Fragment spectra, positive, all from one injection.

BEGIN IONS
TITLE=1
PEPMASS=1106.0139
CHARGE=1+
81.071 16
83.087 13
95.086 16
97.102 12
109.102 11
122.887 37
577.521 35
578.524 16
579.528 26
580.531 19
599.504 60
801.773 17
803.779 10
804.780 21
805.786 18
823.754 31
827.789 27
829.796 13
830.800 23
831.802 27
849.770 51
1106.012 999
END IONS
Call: The ion is C71H134NaO6+. Another ion of the same compound would help confirm this. Retention time: 1114 s. Collision energy 25.

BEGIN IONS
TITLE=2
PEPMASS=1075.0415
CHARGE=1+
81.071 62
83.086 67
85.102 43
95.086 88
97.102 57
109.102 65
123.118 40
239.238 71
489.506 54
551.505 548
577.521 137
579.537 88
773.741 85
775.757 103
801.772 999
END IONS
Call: The ion is C69H136NO6+. Retention time: 1114 s. Collision energy 25.

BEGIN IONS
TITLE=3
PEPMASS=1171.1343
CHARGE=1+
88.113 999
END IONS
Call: The ion is C76H148NO6+. A better scan would help confirm this. Retention time: 1115 s. Collision energy 25.

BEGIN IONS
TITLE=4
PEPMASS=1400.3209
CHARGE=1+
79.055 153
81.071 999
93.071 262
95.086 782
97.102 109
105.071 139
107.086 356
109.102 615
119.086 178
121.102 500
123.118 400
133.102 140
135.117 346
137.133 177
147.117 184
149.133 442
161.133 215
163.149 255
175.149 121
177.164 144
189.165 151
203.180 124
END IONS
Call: Fragments with one fitting formula: 163.149 C12H19+, 149.133 C11H17+, 147.117 C11H15+, 137.133 C10H17+, 135.117 C10H15+, 133.102 C10H13+, 123.118 C9H15+, 119.086 C9H11+, 109.102 C8H13+, 107.086 C8H11+, 105.071 C8H9+, 97.102 C7H13+, 95.086 C7H11+, 93.071 C7H9+, 81.071 C6H9+, 79.055 C6H7+. Retention time: 1115 s. Collision energy 25.

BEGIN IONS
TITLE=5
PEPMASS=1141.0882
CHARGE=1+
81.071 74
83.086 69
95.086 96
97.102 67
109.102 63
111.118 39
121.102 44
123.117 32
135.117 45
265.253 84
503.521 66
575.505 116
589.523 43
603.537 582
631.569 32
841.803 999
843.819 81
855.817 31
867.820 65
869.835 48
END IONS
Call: Fragments with one fitting formula: 109.102 C8H13+, 97.102 C7H13+, 95.086 C7H11+, 83.086 C6H11+, 81.071 C6H9+. Retention time: 1118 s. Collision energy 25.

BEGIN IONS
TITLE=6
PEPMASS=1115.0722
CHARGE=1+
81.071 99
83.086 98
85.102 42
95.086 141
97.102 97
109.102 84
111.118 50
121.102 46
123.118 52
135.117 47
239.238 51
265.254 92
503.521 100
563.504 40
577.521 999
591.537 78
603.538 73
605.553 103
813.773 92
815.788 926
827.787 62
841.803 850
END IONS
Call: The ion is C72H140NO6+. Retention time: 1118 s. Collision energy 25.

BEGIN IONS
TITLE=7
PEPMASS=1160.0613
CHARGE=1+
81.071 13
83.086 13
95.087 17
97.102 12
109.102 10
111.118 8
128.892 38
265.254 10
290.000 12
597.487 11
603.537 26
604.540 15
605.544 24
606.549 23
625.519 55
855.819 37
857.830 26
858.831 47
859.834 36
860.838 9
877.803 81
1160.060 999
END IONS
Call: Tentative composition C77H139O6+. Another ion of the same compound would help confirm this. Retention time: 1122 s. Collision energy 25.

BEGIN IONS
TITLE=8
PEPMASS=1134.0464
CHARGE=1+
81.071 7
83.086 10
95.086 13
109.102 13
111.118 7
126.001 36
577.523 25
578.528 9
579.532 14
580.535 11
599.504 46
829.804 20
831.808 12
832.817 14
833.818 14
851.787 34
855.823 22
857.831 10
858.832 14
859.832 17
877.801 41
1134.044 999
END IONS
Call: The ion is C73H138NaO6+. Another ion of the same compound would help confirm this. Retention time: 1124 s. Collision energy 25.

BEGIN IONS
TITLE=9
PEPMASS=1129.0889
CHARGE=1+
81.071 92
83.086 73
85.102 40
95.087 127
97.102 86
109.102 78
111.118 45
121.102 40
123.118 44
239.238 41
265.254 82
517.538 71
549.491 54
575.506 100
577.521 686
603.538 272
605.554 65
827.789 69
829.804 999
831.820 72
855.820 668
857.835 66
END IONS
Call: Likely formula C73H138O6 ([M+NH4]+, ion C73H142NO6+). Retention time: 1125 s. Collision energy 25.

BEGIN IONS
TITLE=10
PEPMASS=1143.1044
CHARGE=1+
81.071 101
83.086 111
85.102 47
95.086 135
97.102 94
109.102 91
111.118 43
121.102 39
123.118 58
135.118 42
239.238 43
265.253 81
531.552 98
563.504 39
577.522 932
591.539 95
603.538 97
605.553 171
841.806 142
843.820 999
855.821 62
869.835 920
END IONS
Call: Fragments with one fitting formula: 123.118 C9H15+, 109.102 C8H13+, 97.102 C7H13+, 95.086 C7H11+, 83.086 C6H11+, 81.071 C6H9+. Retention time: 1126 s. Collision energy 25.

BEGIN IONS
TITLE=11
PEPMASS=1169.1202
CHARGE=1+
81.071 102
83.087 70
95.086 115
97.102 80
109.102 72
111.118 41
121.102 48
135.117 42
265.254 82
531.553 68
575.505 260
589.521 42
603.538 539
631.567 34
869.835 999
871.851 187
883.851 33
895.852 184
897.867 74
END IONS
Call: Tentative composition C76H146NO6+. Retention time: 1127 s. Collision energy 25.

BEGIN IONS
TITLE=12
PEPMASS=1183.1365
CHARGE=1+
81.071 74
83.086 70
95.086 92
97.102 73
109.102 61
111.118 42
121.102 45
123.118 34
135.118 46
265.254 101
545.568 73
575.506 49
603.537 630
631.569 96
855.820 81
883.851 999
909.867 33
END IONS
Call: The ion is C77H148NO6+. Retention time: 1129 s. Collision energy 25.

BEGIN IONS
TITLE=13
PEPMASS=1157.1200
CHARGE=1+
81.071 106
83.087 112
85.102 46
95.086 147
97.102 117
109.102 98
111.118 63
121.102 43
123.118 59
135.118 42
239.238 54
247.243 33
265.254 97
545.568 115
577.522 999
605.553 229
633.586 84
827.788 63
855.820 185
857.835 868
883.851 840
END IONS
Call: The ion is C75H146NO6+. Retention time: 1129 s. Collision energy 25.

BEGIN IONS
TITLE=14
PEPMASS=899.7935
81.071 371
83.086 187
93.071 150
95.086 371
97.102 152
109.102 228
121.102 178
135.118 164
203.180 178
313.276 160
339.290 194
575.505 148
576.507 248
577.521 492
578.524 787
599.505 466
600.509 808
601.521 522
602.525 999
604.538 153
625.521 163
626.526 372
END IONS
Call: The ion is C57H104NO6+. The selected precursor is its M+1 isotope peak. Retention time: 1130 s. Collision energy 25.

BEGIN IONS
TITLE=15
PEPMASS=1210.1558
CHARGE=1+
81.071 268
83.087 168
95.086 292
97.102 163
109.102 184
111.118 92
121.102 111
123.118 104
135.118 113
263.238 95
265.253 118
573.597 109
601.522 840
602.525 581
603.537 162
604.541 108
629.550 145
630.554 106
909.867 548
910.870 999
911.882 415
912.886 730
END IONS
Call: Fragments with one fitting formula: 135.118 C10H15+, 123.118 C9H15+, 111.118 C8H15+, 109.102 C8H13+, 97.102 C7H13+, 95.086 C7H11+, 83.087 C6H11+, 81.071 C6H9+. Retention time: 1130 s. Collision energy 25.

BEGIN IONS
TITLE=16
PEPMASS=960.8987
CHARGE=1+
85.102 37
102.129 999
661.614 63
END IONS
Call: Tentative composition C61H118NO6+. Retention time: 1134 s. Collision energy 25.

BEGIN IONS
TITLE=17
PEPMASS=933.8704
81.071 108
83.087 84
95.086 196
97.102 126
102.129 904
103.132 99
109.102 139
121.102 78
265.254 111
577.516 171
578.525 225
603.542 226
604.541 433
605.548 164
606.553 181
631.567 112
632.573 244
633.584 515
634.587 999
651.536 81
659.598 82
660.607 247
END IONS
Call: The ion is C59H114NO6+. The selected precursor is its M+1 isotope peak. Retention time: 1134 s. Collision energy 25.

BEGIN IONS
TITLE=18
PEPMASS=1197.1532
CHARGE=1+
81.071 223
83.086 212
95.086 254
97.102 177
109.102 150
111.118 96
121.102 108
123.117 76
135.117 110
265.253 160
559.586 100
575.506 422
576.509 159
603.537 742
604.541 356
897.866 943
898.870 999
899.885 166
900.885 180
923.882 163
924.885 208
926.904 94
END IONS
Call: Fragments with one fitting formula: 135.117 C10H15+, 123.117 C9H15+, 111.118 C8H15+, 109.102 C8H13+, 97.102 C7H13+, 95.086 C7H11+, 83.086 C6H11+, 81.071 C6H9+. Retention time: 1136 s. Collision energy 25.

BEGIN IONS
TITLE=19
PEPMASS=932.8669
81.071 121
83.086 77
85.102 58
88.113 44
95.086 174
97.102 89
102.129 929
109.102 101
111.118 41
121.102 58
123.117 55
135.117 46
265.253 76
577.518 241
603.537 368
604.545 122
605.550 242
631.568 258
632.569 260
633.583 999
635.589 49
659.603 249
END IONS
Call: The ion is C59H114NO6+. Retention time: 1140 s. Collision energy 25.

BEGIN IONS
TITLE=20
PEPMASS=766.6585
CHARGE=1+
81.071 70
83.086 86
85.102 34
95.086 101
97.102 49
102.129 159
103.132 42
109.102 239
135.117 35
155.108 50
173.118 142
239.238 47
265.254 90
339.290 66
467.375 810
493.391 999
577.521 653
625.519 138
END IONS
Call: The ion is C46H88NO7+. Retention time: 1145 s. Collision energy 25.

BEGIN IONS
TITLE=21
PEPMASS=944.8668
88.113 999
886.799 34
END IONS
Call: Tentative composition C60H114NO6+. Retention time: 1146 s. Collision energy 25.

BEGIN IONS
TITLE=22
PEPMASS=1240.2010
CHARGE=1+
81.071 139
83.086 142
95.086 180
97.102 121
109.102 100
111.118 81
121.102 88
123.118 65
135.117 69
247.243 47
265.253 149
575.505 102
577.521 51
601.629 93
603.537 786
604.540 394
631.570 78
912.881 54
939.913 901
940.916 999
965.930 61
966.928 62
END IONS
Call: Fragments with one fitting formula: 135.117 C10H15+, 123.118 C9H15+, 111.118 C8H15+, 109.102 C8H13+, 97.102 C7H13+, 95.086 C7H11+, 83.086 C6H11+, 81.071 C6H9+. Retention time: 1147 s. Collision energy 25.

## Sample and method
MS platform: Thermo Q Exactive Plus Orbitrap
Run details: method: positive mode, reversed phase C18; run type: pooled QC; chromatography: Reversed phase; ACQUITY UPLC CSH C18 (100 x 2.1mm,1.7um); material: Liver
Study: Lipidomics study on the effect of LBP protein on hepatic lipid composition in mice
